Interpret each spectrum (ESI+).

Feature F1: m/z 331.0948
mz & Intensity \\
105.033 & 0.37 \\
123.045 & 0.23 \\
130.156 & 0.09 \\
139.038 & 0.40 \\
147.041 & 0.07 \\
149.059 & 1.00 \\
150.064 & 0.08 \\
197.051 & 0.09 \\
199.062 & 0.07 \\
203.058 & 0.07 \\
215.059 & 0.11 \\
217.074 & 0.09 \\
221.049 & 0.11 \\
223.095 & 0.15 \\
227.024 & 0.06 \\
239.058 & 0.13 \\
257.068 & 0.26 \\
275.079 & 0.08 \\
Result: Ion formula probably C13H19N2O6S+. This ion alone may not settle the call. tR 1.6 min.
Peak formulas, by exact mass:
105.033 = C7H5O+
123.045 = C7H7O2+
139.038 = C7H7O3+
147.041 = C4H7N2O4+
149.059 = C9H9O2+
215.059 = C6H15O6S+
221.049 = C8H13O5S+
239.058 = C8H15O6S+

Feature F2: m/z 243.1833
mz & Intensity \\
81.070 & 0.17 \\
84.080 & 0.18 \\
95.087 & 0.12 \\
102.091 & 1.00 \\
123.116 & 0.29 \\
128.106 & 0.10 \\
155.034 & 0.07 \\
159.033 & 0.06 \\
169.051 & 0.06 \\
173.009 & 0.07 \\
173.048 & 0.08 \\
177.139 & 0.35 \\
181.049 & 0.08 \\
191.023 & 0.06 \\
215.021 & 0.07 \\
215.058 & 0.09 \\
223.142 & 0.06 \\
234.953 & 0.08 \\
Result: Low-mass fragments fit 95.087 C7H11+, 84.080 C5H10N+. Commonly read as 84.080 (lysine or pipecolate immonium), though other structures fit. tR 1.7 min.

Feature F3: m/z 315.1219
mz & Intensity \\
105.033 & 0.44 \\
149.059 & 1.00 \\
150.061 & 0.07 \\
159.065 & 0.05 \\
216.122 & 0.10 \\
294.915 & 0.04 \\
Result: [M+H]+ of C18H18O5, probably Diethylene glycol dibenzoate, O=C(OCCOCCOC(=O)c1ccccc1)c1ccccc1. This scan alone may not settle the call. tR 1.3 min.
Chance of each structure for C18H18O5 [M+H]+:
73% Diethylene glycol dibenzoate, O=C(OCCOCCOC(=O)c1ccccc1)c1ccccc1
27% other
Peak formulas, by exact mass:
105.033 = C7H5O+ benzoyl
149.059 = C9H9O2+
159.065 = C7H11O4+

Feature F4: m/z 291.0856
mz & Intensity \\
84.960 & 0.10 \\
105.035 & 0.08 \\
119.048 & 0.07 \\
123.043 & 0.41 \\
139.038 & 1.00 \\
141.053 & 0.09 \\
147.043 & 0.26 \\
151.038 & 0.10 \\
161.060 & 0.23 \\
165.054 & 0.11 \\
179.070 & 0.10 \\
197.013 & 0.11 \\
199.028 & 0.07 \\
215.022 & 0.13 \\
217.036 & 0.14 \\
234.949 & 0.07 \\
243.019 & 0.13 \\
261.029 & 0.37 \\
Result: Likely formula C15H14O6 ([M+H]+, ion C15H15O6+). Likely class: Flavonoids. tR 1.8 min.
Chance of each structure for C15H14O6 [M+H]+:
26% epicatechin, Oc1cc(O)c2c(c1)OC(c1ccc(O)c(O)c1)C(O)C2
6% 2-(2,3-dihydroxyphenyl)-3,4-dihydro-2H-chromene-3,5,7-triol, Oc1cc(O)c2c(c1)OC(c1cccc(O)c1O)C(O)C2
5% 3`,4,4`,5,7-Pentahydroxyflavan, Oc1cc(O)c2c(c1)OC(c1ccc(O)c(O)c1)CC2O
63% other
Peak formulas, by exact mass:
105.035 = C7H5O+
119.048 = C8H7O+
123.043 = C7H7O2+
139.038 = C7H7O3+
141.053 = C7H9O3+
147.043 = C9H7O2+
151.038 = C8H7O3+
161.060 = C10H9O2+
165.054 = C9H9O3+
179.070 = C10H11O3+

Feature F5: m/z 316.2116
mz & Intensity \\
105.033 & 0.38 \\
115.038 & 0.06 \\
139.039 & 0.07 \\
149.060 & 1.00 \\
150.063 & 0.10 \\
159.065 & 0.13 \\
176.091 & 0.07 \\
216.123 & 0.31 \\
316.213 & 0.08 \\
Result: Tentatively COC(=O)CCC(=O)OCCN1C(C)(C)CC(O)CC1(C)C or a related isomer (C16H29NO5, [M+H]+). tR 1.4 min.
Chance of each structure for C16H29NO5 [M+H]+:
41% COC(=O)CCC(=O)OCCN1C(C)(C)CC(O)CC1(C)C
7% C=C(CC(=O)OC)OOCCN1C(C)(C)CC(O)CC1(C)C
5% COC(=O)CCC(=O)OCCN1C(C)(C)CCC(O)C1(C)C
47% other
Peak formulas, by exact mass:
105.033 = C7H5O+
115.038 = C5H7O3+
139.039 = C7H7O3+
149.060 = C9H9O2+
159.065 = C7H11O4+
176.091 = C7H14NO4+
216.123 = C10H18NO4+
316.213 = precursor

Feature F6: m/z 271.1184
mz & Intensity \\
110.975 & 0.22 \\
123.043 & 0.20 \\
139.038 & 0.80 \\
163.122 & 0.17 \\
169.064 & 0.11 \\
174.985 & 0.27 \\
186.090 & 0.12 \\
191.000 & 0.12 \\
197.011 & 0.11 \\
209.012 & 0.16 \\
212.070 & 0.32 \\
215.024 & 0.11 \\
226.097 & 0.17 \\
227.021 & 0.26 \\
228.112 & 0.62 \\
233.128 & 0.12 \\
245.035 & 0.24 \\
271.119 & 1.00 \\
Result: Probably not a sample metabolite as such: calcium adduct ion, CaC8H22N3O3Na+. tR 1.6 min.

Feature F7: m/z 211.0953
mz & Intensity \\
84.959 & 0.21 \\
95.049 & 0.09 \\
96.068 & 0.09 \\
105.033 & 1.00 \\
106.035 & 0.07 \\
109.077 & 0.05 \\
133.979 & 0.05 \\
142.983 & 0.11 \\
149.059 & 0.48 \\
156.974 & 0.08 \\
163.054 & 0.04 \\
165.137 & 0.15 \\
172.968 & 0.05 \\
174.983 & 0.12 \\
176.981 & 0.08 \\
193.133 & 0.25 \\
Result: [M+H]+ of C11H14O4; best candidate, uncertain: 2-(2-Hydroxyethoxy)ethyl benzoate, O=C(OCCOCCO)c1ccccc1. Likely class: Benzene and substituted derivatives. This scan alone may not settle the call. tR 1.7 min.
Chance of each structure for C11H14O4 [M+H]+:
67% 2-(2-Hydroxyethoxy)ethyl benzoate, O=C(OCCOCCO)c1ccccc1
33% other
Peak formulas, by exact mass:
95.049 = C6H7O+
105.033 = C7H5O+
149.059 = C9H9O2+

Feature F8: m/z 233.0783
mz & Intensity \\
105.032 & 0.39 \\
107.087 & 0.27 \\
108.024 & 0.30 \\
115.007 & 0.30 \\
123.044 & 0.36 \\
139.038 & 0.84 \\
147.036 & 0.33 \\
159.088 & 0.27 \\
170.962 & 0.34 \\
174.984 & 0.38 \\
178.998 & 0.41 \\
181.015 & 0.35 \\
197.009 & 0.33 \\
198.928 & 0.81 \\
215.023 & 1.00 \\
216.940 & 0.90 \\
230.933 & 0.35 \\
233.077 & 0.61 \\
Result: Ion formula C11H14NaO4+; adduct and structure open. This ion alone may not settle the call. Some main peaks are unassigned, so the spectrum may be mixed. tR 1.6 min.

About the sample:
Sample origin: Homo sapiens
Mass spectrometer: impact
Run details: material: feces; extract: methanol-water (1:1); clinical group: type 1 diabetes; method: C18 reverse phase, positive ESI, Bruker Maxis Impact
Project: SEED Grants - - Fecal
